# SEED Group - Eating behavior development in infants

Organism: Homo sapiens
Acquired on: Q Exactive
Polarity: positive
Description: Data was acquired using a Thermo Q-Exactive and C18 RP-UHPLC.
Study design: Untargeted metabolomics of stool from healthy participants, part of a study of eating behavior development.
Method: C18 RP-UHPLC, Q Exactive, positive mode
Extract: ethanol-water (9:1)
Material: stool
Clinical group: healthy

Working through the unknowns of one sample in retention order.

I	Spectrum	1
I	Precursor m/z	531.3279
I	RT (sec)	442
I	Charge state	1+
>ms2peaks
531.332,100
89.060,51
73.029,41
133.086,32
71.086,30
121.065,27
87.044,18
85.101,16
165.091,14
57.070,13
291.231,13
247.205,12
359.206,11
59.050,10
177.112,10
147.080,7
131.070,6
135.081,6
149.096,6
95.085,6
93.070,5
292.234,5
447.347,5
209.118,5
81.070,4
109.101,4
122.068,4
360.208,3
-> Ranked ion formulas (unconfirmed): C26H47N2O9+ 0.48. Fragments with one fitting formula: 149.096 C10H13O+, 135.081 C9H11O+, 121.065 C8H9O+, 109.101 C8H13+, 95.085 C7H11+, 93.070 C7H9+, 89.060 C4H9O2+, 87.044 C4H7O2+, 85.101 C6H13+, 81.070 C6H9+, 73.029 C3H5O2+, 71.086 C5H11+, 59.050 C3H7O+, 57.070 C4H9+. Possible markers: 89.060 (polyethylene glycol unit).

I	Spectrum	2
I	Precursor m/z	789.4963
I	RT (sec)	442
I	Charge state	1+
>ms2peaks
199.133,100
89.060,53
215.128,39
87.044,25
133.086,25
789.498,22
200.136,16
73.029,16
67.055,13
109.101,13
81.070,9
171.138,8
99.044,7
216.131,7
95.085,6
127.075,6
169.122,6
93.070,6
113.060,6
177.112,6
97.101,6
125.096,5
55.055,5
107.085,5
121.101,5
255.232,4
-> Ion C39H74NaO14+, likely [M+Na]+ of C39H74O14; structure open. Another ion of the same compound would help confirm this.
Peak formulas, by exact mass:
- m/z 55.055 C4H7+
- m/z 67.055 C5H7+
- m/z 73.029 C3H5O2+
- m/z 81.070 C6H9+
- m/z 87.044 C4H7O2+
- m/z 89.060 C4H9O2+
- m/z 93.070 C7H9+
- m/z 95.085 C7H11+
- m/z 97.101 C7H13+
- m/z 99.044 C5H7O2+
- m/z 107.085 C8H11+
- m/z 109.101 C8H13+
- m/z 113.060 C6H9O2+
- m/z 121.101 C9H13+
- m/z 125.096 C8H13O+
- m/z 127.075 C7H11O2+
- m/z 169.122 C10H17O2+
- m/z 171.138 C10H19O2+
- m/z 177.112 C8H17O4+
- m/z 199.133 C11H19O3+
- m/z 215.128 C11H19O4+
- m/z 255.232 C16H31O2+
- m/z 789.498 precursor

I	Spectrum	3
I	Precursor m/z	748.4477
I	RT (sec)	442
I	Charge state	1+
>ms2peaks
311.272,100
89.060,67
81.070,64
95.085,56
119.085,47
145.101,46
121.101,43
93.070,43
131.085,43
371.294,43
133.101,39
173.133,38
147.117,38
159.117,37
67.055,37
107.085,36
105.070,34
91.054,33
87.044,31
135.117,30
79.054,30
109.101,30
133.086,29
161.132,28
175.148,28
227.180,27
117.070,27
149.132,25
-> Fragments with one fitting formula: 173.133 C13H17+, 161.132 C12H17+, 159.117 C12H15+, 149.132 C11H17+, 147.117 C11H15+, 145.101 C11H13+, 135.117 C10H15+, 131.085 C10H11+, 121.101 C9H13+, 119.085 C9H11+, 117.070 C9H9+, 109.101 C8H13+, 107.085 C8H11+, 105.070 C8H9+, 95.085 C7H11+, 93.070 C7H9+, 91.054 C7H7+, 89.060 C4H9O2+, 87.044 C4H7O2+, 81.070 C6H9+, 79.054 C6H7+, 67.055 C5H7+. Possible markers: 91.054 (benzyl or tropylium), 89.060 (polyethylene glycol unit).

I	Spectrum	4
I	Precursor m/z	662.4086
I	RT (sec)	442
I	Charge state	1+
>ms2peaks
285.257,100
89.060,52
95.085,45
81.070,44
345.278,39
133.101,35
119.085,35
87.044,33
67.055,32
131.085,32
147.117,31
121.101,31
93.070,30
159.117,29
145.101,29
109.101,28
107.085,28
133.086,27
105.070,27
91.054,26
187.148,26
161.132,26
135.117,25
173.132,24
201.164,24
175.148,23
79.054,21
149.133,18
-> Ranked ion formulas (unconfirmed): C33H60NO12+ 0.20. Fragments with one fitting formula: 173.132 C13H17+, 161.132 C12H17+, 159.117 C12H15+, 149.133 C11H17+, 147.117 C11H15+, 145.101 C11H13+, 135.117 C10H15+, 131.085 C10H11+, 121.101 C9H13+, 119.085 C9H11+, 109.101 C8H13+, 107.085 C8H11+, 105.070 C8H9+, 95.085 C7H11+, 93.070 C7H9+, 91.054 C7H7+, 89.060 C4H9O2+, 87.044 C4H7O2+, 81.070 C6H9+, 79.054 C6H7+, 67.055 C5H7+. Possible markers: 91.054 (benzyl or tropylium), 89.060 (polyethylene glycol unit).

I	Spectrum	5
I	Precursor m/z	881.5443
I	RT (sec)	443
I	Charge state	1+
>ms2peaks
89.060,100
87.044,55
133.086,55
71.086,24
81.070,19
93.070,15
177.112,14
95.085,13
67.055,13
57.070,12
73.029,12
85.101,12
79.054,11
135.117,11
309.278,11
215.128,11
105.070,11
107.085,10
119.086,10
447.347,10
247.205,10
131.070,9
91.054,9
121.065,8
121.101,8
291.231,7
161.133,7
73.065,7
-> Fragments with one fitting formula: 161.133 C12H17+, 135.117 C10H15+, 131.070 C6H11O3+, 121.101 C9H13+, 121.065 C8H9O+, 119.086 C9H11+, 107.085 C8H11+, 105.070 C8H9+, 95.085 C7H11+, 93.070 C7H9+, 91.054 C7H7+, 89.060 C4H9O2+, 87.044 C4H7O2+, 85.101 C6H13+, 81.070 C6H9+, 79.054 C6H7+, 73.065 C4H9O+, 73.029 C3H5O2+, 71.086 C5H11+, 67.055 C5H7+, 57.070 C4H9+. Possible markers: 89.060 (polyethylene glycol unit).

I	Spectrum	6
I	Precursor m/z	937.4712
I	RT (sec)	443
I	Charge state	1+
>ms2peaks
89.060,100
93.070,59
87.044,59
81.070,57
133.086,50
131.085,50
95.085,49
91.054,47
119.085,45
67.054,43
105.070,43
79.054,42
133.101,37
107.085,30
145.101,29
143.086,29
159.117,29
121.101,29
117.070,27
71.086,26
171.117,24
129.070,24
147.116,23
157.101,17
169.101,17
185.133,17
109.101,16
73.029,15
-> Fragments with one fitting formula: 171.117 C13H15+, 169.101 C13H13+, 159.117 C12H15+, 157.101 C12H13+, 147.116 C11H15+, 145.101 C11H13+, 143.086 C11H11+, 131.085 C10H11+, 129.070 C10H9+, 121.101 C9H13+, 119.085 C9H11+, 117.070 C9H9+, 109.101 C8H13+, 107.085 C8H11+, 105.070 C8H9+, 95.085 C7H11+, 93.070 C7H9+, 91.054 C7H7+, 89.060 C4H9O2+, 87.044 C4H7O2+, 81.070 C6H9+, 79.054 C6H7+, 73.029 C3H5O2+, 71.086 C5H11+, 67.054 C5H7+. Possible markers: 91.054 (benzyl or tropylium), 89.060 (polyethylene glycol unit).

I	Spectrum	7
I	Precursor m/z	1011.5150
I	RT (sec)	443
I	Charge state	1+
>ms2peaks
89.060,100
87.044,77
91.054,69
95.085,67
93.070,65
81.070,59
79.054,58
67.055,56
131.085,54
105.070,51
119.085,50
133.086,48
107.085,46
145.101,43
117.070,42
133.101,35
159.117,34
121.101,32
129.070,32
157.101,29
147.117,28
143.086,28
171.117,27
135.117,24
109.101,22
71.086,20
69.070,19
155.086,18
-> Ion C49H80NaO20+, likely [M+Na]+ of C49H80O20; structure open. Another ion of the same compound would help confirm this.
Peak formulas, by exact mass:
- m/z 67.055 C5H7+
- m/z 69.070 C5H9+
- m/z 71.086 C5H11+
- m/z 79.054 C6H7+
- m/z 81.070 C6H9+
- m/z 87.044 C4H7O2+
- m/z 89.060 C4H9O2+
- m/z 91.054 C7H7+
- m/z 93.070 C7H9+
- m/z 95.085 C7H11+
- m/z 105.070 C8H9+
- m/z 107.085 C8H11+
- m/z 109.101 C8H13+
- m/z 117.070 C9H9+
- m/z 119.085 C9H11+
- m/z 121.101 C9H13+
- m/z 129.070 C10H9+
- m/z 131.085 C10H11+
- m/z 135.117 C10H15+
- m/z 143.086 C11H11+
- m/z 145.101 C11H13+
- m/z 147.117 C11H15+
- m/z 155.086 C12H11+
- m/z 157.101 C12H13+
- m/z 159.117 C12H15+
- m/z 171.117 C13H15+

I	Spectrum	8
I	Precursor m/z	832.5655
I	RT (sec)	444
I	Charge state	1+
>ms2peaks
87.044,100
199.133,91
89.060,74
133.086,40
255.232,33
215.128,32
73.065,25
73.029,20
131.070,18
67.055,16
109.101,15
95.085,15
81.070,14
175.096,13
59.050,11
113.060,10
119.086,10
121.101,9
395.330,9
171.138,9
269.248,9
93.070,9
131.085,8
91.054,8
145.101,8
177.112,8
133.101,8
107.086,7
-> Ion C40H82NO16+, likely [M+NH4]+ of C40H78O16; structure open. A better scan would help confirm this.
Peak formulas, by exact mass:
- m/z 59.050 C3H7O+
- m/z 67.055 C5H7+
- m/z 73.029 C3H5O2+
- m/z 73.065 C4H9O+
- m/z 81.070 C6H9+
- m/z 87.044 C4H7O2+
- m/z 89.060 C4H9O2+
- m/z 91.054 C7H7+
- m/z 93.070 C7H9+
- m/z 95.085 C7H11+
- m/z 107.086 C8H11+
- m/z 109.101 C8H13+
- m/z 113.060 C6H9O2+
- m/z 119.086 C9H11+
- m/z 121.101 C9H13+
- m/z 131.070 C6H11O3+
- m/z 131.085 C10H11+
- m/z 145.101 C11H13+
- m/z 171.138 C10H19O2+
- m/z 175.096 C8H15O4+
- m/z 177.112 C8H17O4+
- m/z 199.133 C11H19O3+
- m/z 215.128 C11H19O4+
- m/z 255.232 C16H31O2+
- m/z 269.248 C17H33O2+
- m/z 395.330 C28H43O+
Candidates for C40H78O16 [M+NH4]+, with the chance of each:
- 16% CCCCCCCCCCCCCC(=O)OCCOCCOCCOCCOCCOCCOCCOCCOCCOCCOCCOCCOCC(=O)O (in silico)
- 84% something else

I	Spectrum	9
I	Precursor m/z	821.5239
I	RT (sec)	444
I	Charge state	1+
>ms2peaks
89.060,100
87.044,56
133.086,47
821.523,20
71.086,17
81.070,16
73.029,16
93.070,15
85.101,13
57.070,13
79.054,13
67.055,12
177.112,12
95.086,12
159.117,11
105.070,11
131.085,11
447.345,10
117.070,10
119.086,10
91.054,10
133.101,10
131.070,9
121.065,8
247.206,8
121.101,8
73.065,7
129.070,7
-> Tentatively CCCCCCCC(=O)OCCOCCOCCOCCOCCOCCOCCOCCOCCOCCOCCOCCOC(=O)CCCCCCC or a related isomer (C40H78O15, [M+Na]+). Another ion of the same compound would help confirm this.
Peak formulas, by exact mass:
- m/z 57.070 C4H9+
- m/z 67.055 C5H7+
- m/z 71.086 C5H11+
- m/z 73.029 C3H5O2+
- m/z 73.065 C4H9O+
- m/z 79.054 C6H7+
- m/z 81.070 C6H9+
- m/z 85.101 C6H13+
- m/z 87.044 C4H7O2+
- m/z 89.060 C4H9O2+
- m/z 91.054 C7H7+
- m/z 93.070 C7H9+
- m/z 95.086 C7H11+
- m/z 105.070 C8H9+
- m/z 117.070 C9H9+
- m/z 119.086 C9H11+
- m/z 121.065 C8H9O+
- m/z 121.101 C9H13+
- m/z 129.070 C10H9+
- m/z 131.070 C6H11O3+
- m/z 131.085 C10H11+
- m/z 159.117 C12H15+
- m/z 177.112 C8H17O4+
- m/z 247.206 C17H27O+
- m/z 821.523 precursor

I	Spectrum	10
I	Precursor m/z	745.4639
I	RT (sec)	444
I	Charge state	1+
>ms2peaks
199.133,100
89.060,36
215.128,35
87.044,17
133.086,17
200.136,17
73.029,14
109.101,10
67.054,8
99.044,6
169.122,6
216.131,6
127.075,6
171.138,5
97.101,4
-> Ranked ion formulas (unconfirmed): C41H65N2O10+ 0.11. Fragments with one fitting formula: 169.122 C10H17O2+, 127.075 C7H11O2+, 109.101 C8H13+, 99.044 C5H7O2+, 89.060 C4H9O2+, 87.044 C4H7O2+, 73.029 C3H5O2+, 67.054 C5H7+. Possible markers: 89.060 (polyethylene glycol unit).

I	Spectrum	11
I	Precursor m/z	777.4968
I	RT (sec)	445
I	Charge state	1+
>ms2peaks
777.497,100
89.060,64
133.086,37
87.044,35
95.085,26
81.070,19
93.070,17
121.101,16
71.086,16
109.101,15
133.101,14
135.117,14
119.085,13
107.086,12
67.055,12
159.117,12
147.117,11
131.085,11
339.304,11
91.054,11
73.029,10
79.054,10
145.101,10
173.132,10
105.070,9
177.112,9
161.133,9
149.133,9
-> Tentatively CCCCCCCC(=O)OCCOCCOCCOCCOCCOCCOCCOCCOCCOCCOCCOC(=O)CCCCCCC or a related isomer (C38H74O14, [M+Na]+). Another ion of the same compound would help confirm this.
Peak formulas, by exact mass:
- m/z 67.055 C5H7+
- m/z 71.086 C5H11+
- m/z 73.029 C3H5O2+
- m/z 79.054 C6H7+
- m/z 81.070 C6H9+
- m/z 87.044 C4H7O2+
- m/z 89.060 C4H9O2+
- m/z 91.054 C7H7+
- m/z 93.070 C7H9+
- m/z 95.085 C7H11+
- m/z 105.070 C8H9+
- m/z 107.086 C8H11+
- m/z 109.101 C8H13+
- m/z 119.085 C9H11+
- m/z 121.101 C9H13+
- m/z 131.085 C10H11+
- m/z 135.117 C10H15+
- m/z 145.101 C11H13+
- m/z 147.117 C11H15+
- m/z 149.133 C11H17+
- m/z 159.117 C12H15+
- m/z 161.133 C12H17+
- m/z 173.132 C13H17+
- m/z 177.112 C8H17O4+
- m/z 339.304 C25H39+
- m/z 777.497 precursor

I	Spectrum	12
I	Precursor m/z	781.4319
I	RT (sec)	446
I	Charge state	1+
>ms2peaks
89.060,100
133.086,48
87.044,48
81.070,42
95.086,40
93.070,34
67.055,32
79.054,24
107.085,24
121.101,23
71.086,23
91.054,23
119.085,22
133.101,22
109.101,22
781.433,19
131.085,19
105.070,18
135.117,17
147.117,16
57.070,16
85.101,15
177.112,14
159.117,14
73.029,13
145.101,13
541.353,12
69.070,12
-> Fragments with one fitting formula: 159.117 C12H15+, 147.117 C11H15+, 145.101 C11H13+, 135.117 C10H15+, 131.085 C10H11+, 121.101 C9H13+, 119.085 C9H11+, 109.101 C8H13+, 107.085 C8H11+, 105.070 C8H9+, 95.086 C7H11+, 93.070 C7H9+, 91.054 C7H7+, 89.060 C4H9O2+, 87.044 C4H7O2+, 85.101 C6H13+, 81.070 C6H9+, 79.054 C6H7+, 73.029 C3H5O2+, 71.086 C5H11+, 69.070 C5H9+, 67.055 C5H7+, 57.070 C4H9+. Possible markers: 91.054 (benzyl or tropylium), 89.060 (polyethylene glycol unit).

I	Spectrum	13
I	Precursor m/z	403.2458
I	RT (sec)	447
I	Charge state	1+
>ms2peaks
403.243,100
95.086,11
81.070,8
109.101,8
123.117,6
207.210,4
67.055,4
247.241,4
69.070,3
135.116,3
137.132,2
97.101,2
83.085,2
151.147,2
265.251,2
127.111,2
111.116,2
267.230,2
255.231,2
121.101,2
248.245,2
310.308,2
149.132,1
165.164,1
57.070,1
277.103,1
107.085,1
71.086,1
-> Ranked ion formulas (unconfirmed): C22H36NaO5+ 0.11. Fragments with one fitting formula: 165.164 C12H21+, 151.147 C11H19+, 149.132 C11H17+, 137.132 C10H17+, 135.116 C10H15+, 123.117 C9H15+, 121.101 C9H13+, 111.116 C8H15+, 109.101 C8H13+, 107.085 C8H11+, 97.101 C7H13+, 95.086 C7H11+, 83.085 C6H11+, 81.070 C6H9+, 71.086 C5H11+, 69.070 C5H9+, 67.055 C5H7+, 57.070 C4H9+.

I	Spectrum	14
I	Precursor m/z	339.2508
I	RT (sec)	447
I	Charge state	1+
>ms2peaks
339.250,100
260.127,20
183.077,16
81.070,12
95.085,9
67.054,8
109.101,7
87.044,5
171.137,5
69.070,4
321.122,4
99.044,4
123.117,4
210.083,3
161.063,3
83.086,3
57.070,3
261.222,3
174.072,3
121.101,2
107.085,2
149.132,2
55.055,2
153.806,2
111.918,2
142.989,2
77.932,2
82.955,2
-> Fragments with one fitting formula: 123.117 C9H15+, 121.101 C9H13+, 109.101 C8H13+, 107.085 C8H11+, 99.044 C5H7O2+, 95.085 C7H11+, 87.044 C4H7O2+, 83.086 C6H11+, 81.070 C6H9+, 69.070 C5H9+, 67.054 C5H7+, 57.070 C4H9+, 55.055 C4H7+.

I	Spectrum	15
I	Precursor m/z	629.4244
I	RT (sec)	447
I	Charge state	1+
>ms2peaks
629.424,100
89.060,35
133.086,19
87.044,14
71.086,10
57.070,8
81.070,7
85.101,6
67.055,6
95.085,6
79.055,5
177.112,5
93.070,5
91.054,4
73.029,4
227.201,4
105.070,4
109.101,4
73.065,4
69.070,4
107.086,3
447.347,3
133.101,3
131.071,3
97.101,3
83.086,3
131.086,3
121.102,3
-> Ranked ion formulas (unconfirmed): C34H61O10+ 0.68. If right, neutral C34H60O10, [M+H]+. Assuming C34H61O10+: assigned ions: 447.347 C28H47O4+, 227.201 C14H27O2+, 131.086 C10H11+, 131.071 C6H11O3+, 121.102 C9H13+, 109.101 C8H13+, 107.086 C8H11+, 105.070 C8H9+, 97.101 C7H13+, 95.085 C7H11+, 93.070 C7H9+, 91.054 C7H7+, 87.044 C4H7O2+, 85.101 C6H13+, 83.086 C6H11+, 81.070 C6H9+, 79.055 C6H7+, 73.065 C4H9O+, 73.029 C3H5O2+, 71.086 C5H11+, 69.070 C5H9+, 67.055 C5H7+, 57.070 C4H9+.

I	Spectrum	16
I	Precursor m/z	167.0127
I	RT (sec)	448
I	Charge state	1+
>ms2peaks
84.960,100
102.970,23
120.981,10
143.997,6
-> Likely inorganic or metal-containing ion.

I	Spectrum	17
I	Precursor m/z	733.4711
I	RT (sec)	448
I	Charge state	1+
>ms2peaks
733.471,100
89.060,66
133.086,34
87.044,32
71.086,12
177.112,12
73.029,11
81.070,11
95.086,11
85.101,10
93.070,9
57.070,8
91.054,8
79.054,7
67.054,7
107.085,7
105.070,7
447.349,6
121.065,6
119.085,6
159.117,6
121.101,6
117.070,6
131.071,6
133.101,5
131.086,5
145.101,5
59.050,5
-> Best ion formula, uncertain: C36H70NaO13+. Another ion of the same compound would help confirm this.
Peak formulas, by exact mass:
- m/z 57.070 C4H9+
- m/z 59.050 C3H7O+
- m/z 67.054 C5H7+
- m/z 71.086 C5H11+
- m/z 73.029 C3H5O2+
- m/z 79.054 C6H7+
- m/z 81.070 C6H9+
- m/z 85.101 C6H13+
- m/z 87.044 C4H7O2+
- m/z 89.060 C4H9O2+
- m/z 91.054 C7H7+
- m/z 93.070 C7H9+
- m/z 95.086 C7H11+
- m/z 105.070 C8H9+
- m/z 107.085 C8H11+
- m/z 117.070 C9H9+
- m/z 119.085 C9H11+
- m/z 121.065 C8H9O+
- m/z 121.101 C9H13+
- m/z 131.071 C6H11O3+
- m/z 131.086 C10H11+
- m/z 145.101 C11H13+
- m/z 159.117 C12H15+
- m/z 177.112 C8H17O4+
- m/z 733.471 precursor

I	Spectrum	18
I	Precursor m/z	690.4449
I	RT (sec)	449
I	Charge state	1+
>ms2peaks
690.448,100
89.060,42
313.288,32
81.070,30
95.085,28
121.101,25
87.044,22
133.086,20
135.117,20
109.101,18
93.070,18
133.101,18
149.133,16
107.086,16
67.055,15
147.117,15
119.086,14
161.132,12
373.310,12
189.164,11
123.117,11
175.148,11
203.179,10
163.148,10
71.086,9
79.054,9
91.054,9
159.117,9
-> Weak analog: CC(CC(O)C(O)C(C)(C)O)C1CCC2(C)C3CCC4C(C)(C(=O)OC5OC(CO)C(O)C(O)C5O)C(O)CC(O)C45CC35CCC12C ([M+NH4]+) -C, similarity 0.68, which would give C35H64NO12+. Ranked ion formulas (unconfirmed): C35H64NO12+ 0.09. Fragments with one fitting formula: 163.148 C12H19+, 161.132 C12H17+, 159.117 C12H15+, 149.133 C11H17+, 147.117 C11H15+, 135.117 C10H15+, 123.117 C9H15+, 121.101 C9H13+, 119.086 C9H11+, 109.101 C8H13+, 107.086 C8H11+, 95.085 C7H11+, 93.070 C7H9+, 91.054 C7H7+, 89.060 C4H9O2+, 87.044 C4H7O2+, 81.070 C6H9+, 79.054 C6H7+, 71.086 C5H11+, 67.055 C5H7+. Possible markers: 91.054 (benzyl or tropylium), 89.060 (polyethylene glycol unit).

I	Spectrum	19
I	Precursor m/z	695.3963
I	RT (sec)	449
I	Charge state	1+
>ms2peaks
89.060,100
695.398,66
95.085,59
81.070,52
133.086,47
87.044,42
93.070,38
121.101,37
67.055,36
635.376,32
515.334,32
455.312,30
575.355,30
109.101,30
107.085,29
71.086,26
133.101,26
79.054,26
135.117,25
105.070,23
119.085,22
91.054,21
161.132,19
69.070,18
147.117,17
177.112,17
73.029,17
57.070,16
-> Ranked ion formulas (unconfirmed): C32H59N2O14+ 0.43. Precursor loses C2H4O2 to 635.376, C6H12O6 to 515.334. Fragments with one fitting formula: 161.132 C12H17+, 147.117 C11H15+, 135.117 C10H15+, 121.101 C9H13+, 119.085 C9H11+, 109.101 C8H13+, 107.085 C8H11+, 105.070 C8H9+, 95.085 C7H11+, 93.070 C7H9+, 91.054 C7H7+, 89.060 C4H9O2+, 87.044 C4H7O2+, 81.070 C6H9+, 79.054 C6H7+, 73.029 C3H5O2+, 71.086 C5H11+, 69.070 C5H9+, 67.055 C5H7+, 57.070 C4H9+. Possible markers: 91.054 (benzyl or tropylium), 89.060 (polyethylene glycol unit).
